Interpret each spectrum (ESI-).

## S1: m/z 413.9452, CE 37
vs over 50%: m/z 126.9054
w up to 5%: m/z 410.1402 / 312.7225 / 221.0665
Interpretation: Reads as inorganic or metal-containing ion. (p = 0.65). It comes off at 3197 s.

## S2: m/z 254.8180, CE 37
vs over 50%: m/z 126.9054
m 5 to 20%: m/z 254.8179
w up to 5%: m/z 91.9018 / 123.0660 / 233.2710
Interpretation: Reads as inorganic or metal-containing ion. (p = 0.65). It comes off at 3198 s.

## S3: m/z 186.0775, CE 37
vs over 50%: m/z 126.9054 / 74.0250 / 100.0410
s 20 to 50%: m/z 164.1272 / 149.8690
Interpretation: Ion formula probably C8H12NO4-. It comes off at 3198 s.

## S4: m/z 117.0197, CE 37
vs over 50%: m/z 73.0299 [C3H5O2-]
m 5 to 20%: m/z 99.9259 / 78.8121 / 88.4949 / 65.5991
Interpretation: Composition C4H5O4-; not identified further. (p = 1.00) The spectrum may be mixed. It comes off at 3199 s.

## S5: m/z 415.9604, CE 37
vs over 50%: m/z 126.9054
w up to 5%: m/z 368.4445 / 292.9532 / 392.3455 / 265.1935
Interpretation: Reads as inorganic or metal-containing ion. (p = 0.65). It comes off at 3200 s.

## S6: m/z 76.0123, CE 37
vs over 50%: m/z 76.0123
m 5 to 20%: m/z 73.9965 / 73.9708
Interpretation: Composition C2H3O3-; not identified further. What was isolated is the M+1 isotope of that ion. It comes off at 3202 s.

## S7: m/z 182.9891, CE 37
vs over 50%: m/z 112.9860 [C2F3O2-] / 68.9960 [CF3-]
m 5 to 20%: m/z 71.0082
w up to 5%: m/z 71.0120 / 147.1161 / 172.0106 / 164.0483 / 93.1250 / 81.1117 / 50.9203 / 83.8834 / 63.9488
Interpretation: Ion formula probably C3HF6O2-. (p = 0.81). It comes off at 3202 s.

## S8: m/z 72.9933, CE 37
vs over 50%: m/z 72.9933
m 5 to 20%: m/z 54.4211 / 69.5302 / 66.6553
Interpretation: Composition C2HO3-; not identified further. Possibly formed in the source. It comes off at 3203 s.

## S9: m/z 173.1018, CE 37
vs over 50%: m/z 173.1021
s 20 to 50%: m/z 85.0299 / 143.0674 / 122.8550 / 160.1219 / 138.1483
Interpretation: Ion formula probably C8H14NO3-. What was isolated is the M+1 isotope of that ion. It comes off at 3208 s.

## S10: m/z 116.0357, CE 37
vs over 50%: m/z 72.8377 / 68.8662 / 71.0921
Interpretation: Ion formula probably C4H6NO3-. This scan alone may not settle the call. Some main peaks are unassigned, so the spectrum may be mixed. The spectrum may be mixed. It comes off at 3209 s.

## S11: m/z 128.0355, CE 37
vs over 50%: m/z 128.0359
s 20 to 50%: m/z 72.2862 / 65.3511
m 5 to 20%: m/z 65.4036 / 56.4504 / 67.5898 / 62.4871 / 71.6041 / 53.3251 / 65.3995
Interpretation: Composition C5H6NO3-; not identified further. This scan alone may not settle the call. Some main peaks are unassigned, so the spectrum may be mixed. It comes off at 3210 s.

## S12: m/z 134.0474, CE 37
vs over 50%: m/z 134.0476 [precursor]
s 20 to 50%: m/z 107.0366 [C4H3N4-]
m 5 to 20%: m/z 72.3158
w up to 5%: m/z 53.2670 / 131.5959
Interpretation: [M-H]- of C5H5N5; best candidate, uncertain: Adenine, Nc1nc[nH]c2ncnc1-2. This scan alone may not settle the call. (p = 0.67). It comes off at 3211 s.
Structure candidates for C5H5N5 [M-H]-, most likely first: Adenine, Nc1nc[nH]c2ncnc1-2 (0.67); 1H-Pyrazolo[3,4-d]pyrimidin-4-amine, Nc1ncnc2[nH]ncc12 (0.05); not listed (0.28)

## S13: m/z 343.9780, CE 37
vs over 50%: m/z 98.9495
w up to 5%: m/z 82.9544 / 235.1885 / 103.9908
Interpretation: Reads as inorganic or metal-containing ion. (p = 0.65). It comes off at 3212 s.

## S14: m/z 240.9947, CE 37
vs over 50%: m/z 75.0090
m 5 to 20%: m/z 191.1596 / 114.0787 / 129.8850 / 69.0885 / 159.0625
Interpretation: Ranked ion formulas (unconfirmed): C6H10O6PS- (score 0.25, explains 40%). It comes off at 3213 s.

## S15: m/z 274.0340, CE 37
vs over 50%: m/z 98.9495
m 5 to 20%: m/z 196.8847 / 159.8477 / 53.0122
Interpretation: Reads as inorganic or metal-containing ion. (p = 0.65). It comes off at 3213 s.

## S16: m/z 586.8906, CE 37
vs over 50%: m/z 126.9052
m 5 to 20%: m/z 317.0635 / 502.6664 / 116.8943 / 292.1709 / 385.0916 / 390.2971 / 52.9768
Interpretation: Reads as inorganic or metal-containing ion. (p = 0.65). It comes off at 3213 s.

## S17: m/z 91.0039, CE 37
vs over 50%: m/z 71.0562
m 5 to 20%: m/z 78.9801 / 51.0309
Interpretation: Ion formula probably C2H3O4-. Some main peaks are unassigned, so the spectrum may be mixed. It comes off at 3213 s.

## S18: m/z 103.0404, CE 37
vs over 50%: m/z 59.0139 [C2H3O2-]
s 20 to 50%: m/z 71.2530
m 5 to 20%: m/z 103.0404 [precursor]
w up to 5%: m/z 100.3214 / 60.5088 / 73.2810
Interpretation: Composition C4H7O3-; not identified further. This scan alone may not settle the call. (p = 0.98). It comes off at 3214 s.

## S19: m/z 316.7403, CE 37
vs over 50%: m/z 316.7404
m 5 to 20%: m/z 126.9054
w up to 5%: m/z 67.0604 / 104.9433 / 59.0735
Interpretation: Reads as inorganic or metal-containing ion. (p = 0.65). It comes off at 3214 s.

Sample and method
Organism: Mus musculus
Instrument: Thermo Q Exactive Plus Orbitrap
Preparation in this study: Hepatocytes extracted on dry ice with 80:20 methanol:water, dried, reconstituted in acetonitrile:methanol:water; mixed mode HILICpak VT50 2D column, Q Exactive Plus, negative ESI, full MS 65-975 m/z.
Genotype: wild type
Treatment: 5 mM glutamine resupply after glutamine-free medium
Time: 60 min after glutamine
Material: primary hepatocytes
Sample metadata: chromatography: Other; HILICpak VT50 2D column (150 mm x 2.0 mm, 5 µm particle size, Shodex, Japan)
Title: GLS2KO vs WT mouse hepatocytes
Repository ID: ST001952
